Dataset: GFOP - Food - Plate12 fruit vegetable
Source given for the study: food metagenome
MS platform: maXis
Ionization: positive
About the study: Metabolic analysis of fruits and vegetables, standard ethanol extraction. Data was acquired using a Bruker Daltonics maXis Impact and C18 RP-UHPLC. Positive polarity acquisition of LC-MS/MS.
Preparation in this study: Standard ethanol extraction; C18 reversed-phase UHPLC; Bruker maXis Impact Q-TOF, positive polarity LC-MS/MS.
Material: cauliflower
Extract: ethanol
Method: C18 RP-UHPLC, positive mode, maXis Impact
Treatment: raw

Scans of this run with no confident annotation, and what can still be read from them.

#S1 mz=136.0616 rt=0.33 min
strong (>30%): 110.035 119.035 [C5H3N4+ (NH3 lost)] 136.061 [precursor]
medium (5-30%): 82.040 [C3H4N3+ (C2H2N2 lost)] 91.055 92.025 [C4H2N3+ (CH4N2 lost)] 94.041 [C4H4N3+ (CH2N2 lost)] 107.050
weak (<5%): 92.054 93.058 94.066 109.051 110.060 117.055 120.038
Tentative composition C5H6N5+. This spectrum alone may not be enough to confirm it.

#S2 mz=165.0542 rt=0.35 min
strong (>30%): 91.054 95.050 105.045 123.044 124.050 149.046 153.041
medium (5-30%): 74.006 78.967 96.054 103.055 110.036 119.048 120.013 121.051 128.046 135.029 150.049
Tentative composition C9H9O3+. Much of the strong signal is not assigned to this ion.

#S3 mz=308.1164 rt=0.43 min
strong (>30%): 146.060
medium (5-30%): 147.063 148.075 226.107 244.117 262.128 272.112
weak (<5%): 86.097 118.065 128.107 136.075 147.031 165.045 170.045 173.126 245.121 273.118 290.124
Ranked ion formulas (unconfirmed): C12H22NO6S+ 0.31. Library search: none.

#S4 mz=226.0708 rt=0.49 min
strong (>30%): 162.055 [C9H8NO2+ (CH2O2 + H2O lost)] 167.033 [C8H7O4+ (C2H5NO lost)] 180.065 [C9H10NO3+ (CH2O2 lost)]
medium (5-30%): 106.066 [C7H8N+ (C3H4O5 lost)] 121.076 123.091 125.070 134.060 [C8H8NO+ (C2H4O4 lost)] 139.088 141.100 144.043 [C9H6NO+ (CH6O4 lost)] 149.022 151.086 152.070 [C8H10NO2+ (C2H2O3 lost)] 163.057 209.044 [C10H9O5+ (NH3 lost)] 209.131
weak (<5%): 181.068
Likely formula C10H11NO5 ([M+H]+, ion C10H12NO5+).

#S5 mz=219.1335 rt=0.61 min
strong (>30%): 60.047 86.097 [C5H12N+ (C4H7NO4 lost)] 124.075 [C7H10NO+ (C2H9NO3 lost)] 130.065 [C9H8N+ (H11NO4 lost)] 132.044 132.102 [C6H14NO2+ (C3H5NO2 lost)] 158.060
medium (5-30%): 87.098 90.056 [C3H8NO2+ (C6H11NO2 lost)] 98.024 [C4H4NO2+ (C5H15NO2 lost)] 114.035 128.106 131.070 142.088 [C7H12NO2+ (C2H7NO2 lost)] 157.076 173.127 [C8H17N2O2+ (CH2O2 lost)] 175.087 202.109 [C9H16NO4+ (NH3 lost)]
Tentatively Serylleucine, CC(C)CC(NC(=O)C(N)CO)C(=O)O or a related isomer (C9H18N2O4, [M+H]+). Class: Carboxylic acids and derivatives.
Ranked candidates for C9H18N2O4 [M+H]+: Serylleucine, CC(C)CC(NC(=O)C(N)CO)C(=O)O 16%; Ser-Ile, CCC(C)C(NC(=O)C(N)CO)C(=O)O 4%; other 80%

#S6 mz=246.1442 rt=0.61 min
strong (>30%): 110.024 [C5H4NO2+ (C5H16N2O2 lost)] 113.107 [C6H13N2+ (C4H7NO4 lost)] 141.102 [C7H13N2O+ (C3H7NO3 lost)] 166.086 [C9H12NO2+ (CH8N2O2 lost)]
medium (5-30%): 86.097 [C5H12N+ (C5H8N2O4 lost)] 87.056 [C3H7N2O+ (C7H13NO3 lost)] 88.040 [C3H6NO2+ (C7H14N2O2 lost)] 98.024 [C4H4NO2+ (C6H16N2O2 lost)] 124.039 [C6H6NO2+ (C4H14N2O2 lost)] 132.101 [C6H14NO2+ (C4H6N2O2 lost)] 142.105 155.117 [C8H15N2O+ (C2H5NO3 lost)] 187.108 [C8H15N2O3+ (C2H5NO lost)] 212.091
weak (<5%): 85.041 111.026 116.072 [C5H10NO2+ (C5H10N2O2 lost)] 183.112
Tentatively Asn-Leu, CC(C)CC(NC(=O)C(N)CC(N)=O)C(=O)O or a related isomer (C10H19N3O4, [M+H]+). Class: Carboxylic acids and derivatives.
Ranked candidates for C10H19N3O4 [M+H]+: Asn-Leu, CC(C)CC(NC(=O)C(N)CC(N)=O)C(=O)O 64%; Asparaginyl-Isoleucine, CCC(C)C(NC(=O)C(N)CC(N)=O)C(=O)O 4%; other 32%

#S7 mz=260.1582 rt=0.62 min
strong (>30%): 84.045 [C4H6NO+ (C7H16N2O3 lost)] 86.097 [C5H12N+ (C6H10N2O4 lost)] 132.102 [C6H14NO2+ (C5H8N2O2 lost)] 197.128 [C10H17N2O2+ (CH5NO2 lost)] 242.148
medium (5-30%): 83.061 [C4H7N2+ (C7H15NO4 lost)] 101.071 [C4H9N2O+ (C7H13NO3 lost)] 102.055 [C4H8NO2+ (C7H14N2O2 lost)] 128.068 128.106 [C7H14NO+ (C4H8N2O3 lost)] 129.065 [C5H9N2O2+ (C6H13NO2 lost)] 145.073 196.142 198.114 [C10H16NO3+ (CH6N2O lost)] 214.144 216.121 243.134 [C11H19N2O4+ (NH3 lost)]
weak (<5%): 170.116
Tentatively Gln-Leu, CC(C)CC(NC(=O)C(N)CCC(N)=O)C(=O)O or a related isomer (C11H21N3O4, [M+H]+). Class: Carboxylic acids and derivatives.
Ranked candidates for C11H21N3O4 [M+H]+: Gln-Leu, CC(C)CC(NC(=O)C(N)CCC(N)=O)C(=O)O 54%; Gln-Ile, CCC(C)C(NC(=O)C(N)CCC(N)=O)C(=O)O 5%; other 41%

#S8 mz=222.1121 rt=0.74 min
strong (>30%): 119.073 158.096 [C11H12N+ (CH2O2 + H2O lost)] 176.107 [C11H14NO+ (CH2O2 lost)]
medium (5-30%): 91.055 [C7H7+ (C5H9NO3 lost)] 103.055 [C8H7+ (C4H9NO3 lost)] 105.070 [C8H9+ (C4H7NO3 lost)] 117.058 118.066 [C8H8N+ (C4H8O3 lost)] 120.078 121.029 [C7H5O2+ (C5H11NO lost)] 129.069 [C10H9+ (C2H7NO3 lost)] 130.066 [C9H8N+ (C3H8O3 lost)] 132.080 [C9H10N+ (C3H6O3 lost)] 143.072 159.098 165.053 177.107
weak (<5%): 107.050 [C7H7O+ (C5H9NO2 lost)]
[M+H]+ of C12H15NO3; best candidate, uncertain: 2-(2-oxopropylamino)-3-phenylpropanoic acid, CC(=O)CNC(Cc1ccccc1)C(=O)O. Class: Carboxylic acids and derivatives.
Ranked candidates for C12H15NO3 [M+H]+: 2-(2-oxopropylamino)-3-phenylpropanoic acid, CC(=O)CNC(Cc1ccccc1)C(=O)O 63%; other 37%

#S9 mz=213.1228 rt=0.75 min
strong (>30%): 135.092 [C8H11N2+ (C2H6O3 lost)] 136.062 151.085 [C8H11N2O+ (C2H6O2 lost)] 177.103 [C10H13N2O+ (2 H2O lost)]
medium (5-30%): 106.066 [C7H8N+ (C3H9NO3 lost)] 107.061 [C6H7N2+ (C4H10O3 lost)] 108.067 109.076 [C6H9N2+ (C4H8O3 lost)] 121.076 [C7H9N2+ (C3H8O3 lost)] 122.084 123.056 [C6H7N2O+ (C4H10O2 lost)] 123.091 [C7H11N2+ (C3H6O3 lost)] 133.077 [C8H9N2+ (C2H8O3 lost)] 134.083 [C5H12NO3+ (C5H5N lost)] 135.055 [C7H7N2O+ (C3H10O2 lost)] 150.078 169.098 [C8H13N2O2+ (C2H4O lost)] 195.113 [C10H15N2O2+ (H2O lost)]
Likely formula C10H16N2O3 ([M+H]+, ion C10H17N2O3+).

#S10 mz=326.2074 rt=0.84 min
strong (>30%): 150.055 [C8H8NO2+ (C8H20N2O2 lost)] 213.123 [C10H17N2O3+ (C6H11NO lost)]
medium (5-30%): 70.066 [C4H8N+] 110.069 116.072 127.089 146.060 [C9H8NO+ (C7H20N2O3 lost)] 149.072 [C8H9N2O+ (C8H19NO3 lost)] 151.085 165.098 188.004 207.028 214.125
Likely formula C16H27N3O4 ([M+H]+, ion C16H28N3O4+).
Ranked candidates for C16H27N3O4 [M+H]+: Ile-Pro-Pro, CCC(C)C(N)C(=O)N1CCCC1C(=O)N1CCCC1C(=O)O 39%; Leu-Pro-Pro, CC(C)CC(N)C(=O)N1CCCC1C(=O)N1CCCC1C(=O)O 25%; other 36%

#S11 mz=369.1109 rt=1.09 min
strong (>30%): 130.065 [C9H8N+ indolylmethyl (quinolinium)] 174.036 [C10H8NS+ (C6H13NO6 lost)] 207.058 [C10H11N2OS+ (C6H10O5 lost)]
medium (5-30%): 85.030 [C4H5O2+] 131.068 149.028 [C5H9O3S+] 156.067 [C7H10NO3+] 162.038 [C9H8NS+] 173.030 189.046 190.055 208.061
weak (<5%): 97.029 117.059 127.037 145.055 157.059 157.077
Likely 3-Indolylmethyldesulfoglucosinolate, OCC1OC(SC(Cc2c[nH]c3ccccc23)=NO)C(O)C(O)C1O (C16H20N2O6S, [M+H]+).
Ranked candidates for C16H20N2O6S [M+H]+: 3-Indolylmethyldesulfoglucosinolate, OCC1OC(SC(Cc2c[nH]c3ccccc23)=NO)C(O)C(O)C1O 77%; other 23%

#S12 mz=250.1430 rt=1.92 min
strong (>30%): 147.044 [C9H7O2+ (C5H13NO lost)] 191.069 [C11H11O3+ (C3H9N lost)]
medium (5-30%): 119.049 [C8H7O+ (C6H13NO2 lost)] 148.047 192.083
weak (<5%): 91.056
[M]+ of C14H20NO3; best candidate, uncertain: 4-Coumaroylcholine, C[N+](C)(C)CCOC(=O)C=Cc1ccc(O)cc1. Class: Cinnamic acids and derivatives.
Ranked candidates for C14H20NO3 [M]+: 4-Coumaroylcholine, C[N+](C)(C)CCOC(=O)C=Cc1ccc(O)cc1 61%; other 39%

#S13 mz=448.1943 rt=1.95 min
strong (>30%): 259.119 448.194 [precursor]
medium (5-30%): 260.122 284.115 301.140 302.124 [C14H16N5O3+ (C5H10N2O3 lost)] 303.127 319.153 [C14H19N6O3+ (C5H7NO3 lost)] 406.172 [C18H24N5O6+ (CH2N2 lost)] 407.178
weak (<5%): 132.043 168.087 202.099 216.111 230.101 277.129 [C13H17N4O3+ (C6H9N3O3 lost)] 285.117 431.170
[M+H]+ of C19H25N7O6; best candidate, uncertain: NC1=NC2NCC(CNc3ccc(C(=O)NC(CCC(=O)O)C(=O)O)cc3)NC2C(=O)N1. Class: Carboxylic acids and derivatives.
Ranked candidates for C19H25N7O6 [M+H]+: NC1=NC2NCC(CNc3ccc(C(=O)NC(CCC(=O)O)C(=O)O)cc3)NC2C(=O)N1 58%; other 42%

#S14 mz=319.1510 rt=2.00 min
strong (>30%): 277.129 [C13H17N4O3+ (CH2N2 lost)] 302.124 [C14H16N5O3+ (NH3 lost)]
medium (5-30%): 132.045 [C8H6NO+ (C6H13N5O2 lost)] 140.084 231.075 232.080 233.139 [C12H17N4O+ (C2H2N2O2 lost)] 259.118 [C13H15N4O2+ (CH4N2O lost)] 260.121 278.133 284.114 [C14H14N5O2+ (H2O + NH3 lost)] 319.150 [precursor]
weak (<5%): 111.054 150.055 [C8H8NO2+ (C6H11N5O lost)] 151.062 [C6H7N4O+ (C8H12N2O2 lost)] 187.088 257.103 [C13H13N4O2+ (CH6N2O lost)] 303.130
Tentative composition C14H19N6O3+.

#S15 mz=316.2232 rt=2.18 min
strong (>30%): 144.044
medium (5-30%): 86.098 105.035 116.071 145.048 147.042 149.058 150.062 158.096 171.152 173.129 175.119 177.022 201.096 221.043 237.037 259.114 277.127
By mass alone: 116.071 C5H10NO2+, 86.098 C5H12N+. Formula: undetermined. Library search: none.

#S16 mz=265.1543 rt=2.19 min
strong (>30%): 120.081 [C8H10N+ (C6H11NO3 lost)]
medium (5-30%): 70.067 72.083 103.054 [C8H7+ (C6H14N2O3 lost)] 116.070 [C5H10NO2+ (C9H11NO lost)] 121.085 130.064 [C9H8N+ (C5H13NO3 lost)] 163.042 166.087 [C9H12NO2+ (C5H9NO lost)] 189.042 218.116 [C13H16NO2+ (CH5NO lost)]
Likely Phenylalanylvaline, CC(C)C(NC(=O)C(N)Cc1ccccc1)C(=O)O or a close isomer (C14H20N2O3, [M+H]+). Class: Carboxylic acids and derivatives.
Ranked candidates for C14H20N2O3 [M+H]+: Phenylalanylvaline, CC(C)C(NC(=O)C(N)Cc1ccccc1)C(=O)O 75%; other 25%

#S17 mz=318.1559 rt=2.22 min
strong (>30%): 144.044 [C9H6NO+ (C6H14N4O2 lost)]
medium (5-30%): 116.072 [C5H10NO2+] 145.049 175.118 [C6H15N4O2+ (C9H5NO lost)] 177.020
weak (<5%): 130.097 147.009 158.090 159.010 173.126 176.124 189.048 207.053 [C8H7N4O3+ (C7H13N lost)] 231.073 259.113 277.130 318.155 [precursor]
[M+H]+ of C15H19N5O3; best candidate, uncertain: N-(1H-indolyl-3-carbonyl)-arginine (2), N=C(N)NCCCC(NC(=O)c1c[nH]c2ccccc12)C(=O)O.
Ranked candidates for C15H19N5O3 [M+H]+: N-(1H-indolyl-3-carbonyl)-arginine (2), N=C(N)NCCCC(NC(=O)c1c[nH]c2ccccc12)C(=O)O 54%; other 46%

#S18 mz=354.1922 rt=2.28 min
strong (>30%): 163.039 [C9H7O3+ (C9H21NO3 lost)] 221.081 [C12H13O4+ (C6H15NO2 lost)]
medium (5-30%): 135.045 [C8H7O2+] 145.028 [C9H5O2+] 164.043 177.054 [C10H9O3+ (C8H19NO3 lost)] 222.086 295.116 [C15H19O6+ (C3H9N lost)]
weak (<5%): 221.033 223.088
Tentative composition C18H28NO6+.

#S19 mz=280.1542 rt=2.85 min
strong (>30%): 145.028 [C9H5O2+ (C6H17NO2 lost)] 177.054 [C10H9O3+ feruloyl acylium] 221.080 [C12H13O4+ (C3H9N lost)]
medium (5-30%): 149.060 [C9H9O2+ (C6H13NO2 lost)] 178.058 206.057 222.084
weak (<5%): 117.034 [C8H5O+ (C7H17NO3 lost)] 146.032
Likely Feruloylcholine, COc1cc(C=CC(=O)OCC[N+](C)(C)C)ccc1O (C15H22NO4, [M]+). Class: Cinnamic acids and derivatives.
Ranked candidates for C15H22NO4 [M]+: Feruloylcholine, COc1cc(C=CC(=O)OCC[N+](C)(C)C)ccc1O 77%; COc1ccc(C=CC(=O)OCC[N+](C)(C)C)cc1O 5%; other 18%

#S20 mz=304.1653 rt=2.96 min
strong (>30%): 130.064 [C9H8N+ (C7H14N2O3 lost)] 132.081 [C9H10N+ (C7H12N2O3 lost)] 144.080 [C10H10N+ (C6H12N2O3 lost)] 159.091 [C10H11N2+ (C6H11NO3 lost)] 188.070 [C11H10NO2+ (C5H12N2O lost)]
medium (5-30%): 72.083 116.069 118.062 [C3H8N3O2+ (C13H14O lost)] 142.064 146.059 [C9H8NO+ (C7H14N2O2 lost)] 155.067 160.075 [C10H10NO+ (C6H12N2O2 lost)] 160.094 170.059 [C11H8NO+ (C5H14N2O2 lost)] 287.136
weak (<5%): 133.085 143.077 205.099
Likely tryptophylvaline, CC(C)C(NC(=O)C(N)Cc1c[nH]c2ccccc12)C(=O)O or a close isomer (C16H21N3O3, [M+H]+). Class: Carboxylic acids and derivatives.
Ranked candidates for C16H21N3O3 [M+H]+: tryptophylvaline, CC(C)C(NC(=O)C(N)Cc1c[nH]c2ccccc12)C(=O)O 71%; other 29%

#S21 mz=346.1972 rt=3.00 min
strong (>30%): 201.124 [C9H17N2O3+ (C6H11NO3 lost)]
medium (5-30%): 72.085 86.098 88.039 [C3H6NO2+] 138.092 [C8H12NO+] 141.101 146.060 [C9H8NO+] 152.107 [C9H14NO+ (C6H14N2O5 lost)] 155.117 [C8H15N2O+ (C7H13NO5 lost)] 156.102 [C8H14NO2+ (C7H14N2O4 lost)] 174.055 [C10H8NO2+ (C5H20N2O4 lost)] 183.113 [C9H15N2O2+ (C6H13NO4 lost)] 184.036 [C6H6N3O4+ (C9H22O2 lost)] 185.043 187.107 [C8H15N2O3+ (C7H13NO3 lost)] 202.125
weak (<5%): 144.047 184.097 [C9H14NO3+ (C6H14N2O3 lost)]
Likely formula C15H27N3O6 ([M+H]+, ion C15H28N3O6+).
Ranked candidates for C15H27N3O6 [M+H]+: Leu-Asp-Val, CC(C)CC(N)C(=O)NC(CC(=O)O)C(=O)NC(C(=O)O)C(C)C 25%; Asp-Ile-Val, CCC(C)C(NC(=O)C(N)CC(=O)O)C(=O)NC(C(=O)O)C(C)C 12%; Ile-Asp-Val, CCC(C)C(N)C(=O)NC(CC(=O)O)C(=O)NC(C(=O)O)C(C)C 11%; Asp-Leu-Val, CC(C)CC(NC(=O)C(N)CC(=O)O)C(=O)NC(C(=O)O)C(C)C 10%; other 42%

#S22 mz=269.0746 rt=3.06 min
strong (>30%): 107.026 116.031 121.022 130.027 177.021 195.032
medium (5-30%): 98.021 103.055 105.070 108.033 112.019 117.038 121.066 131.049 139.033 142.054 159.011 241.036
By mass alone: 105.070 C8H9+, 103.055 C8H7+. Formula: undetermined. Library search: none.

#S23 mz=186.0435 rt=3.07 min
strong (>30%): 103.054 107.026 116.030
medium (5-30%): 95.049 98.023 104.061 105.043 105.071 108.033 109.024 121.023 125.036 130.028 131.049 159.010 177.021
Formula: undetermined. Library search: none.

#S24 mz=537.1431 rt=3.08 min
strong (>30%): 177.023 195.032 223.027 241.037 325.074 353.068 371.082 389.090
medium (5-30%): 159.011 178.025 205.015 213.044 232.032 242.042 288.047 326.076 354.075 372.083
Ranked ion formulas (unconfirmed): C25H29O11S+ 0.18. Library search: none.

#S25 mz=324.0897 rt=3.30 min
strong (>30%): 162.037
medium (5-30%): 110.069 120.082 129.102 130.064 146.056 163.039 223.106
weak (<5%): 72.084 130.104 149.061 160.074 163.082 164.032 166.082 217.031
Mass differences fit C6H10O5 to 162.037. By mass alone: 120.082 C8H10N+. Formula: undetermined. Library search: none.
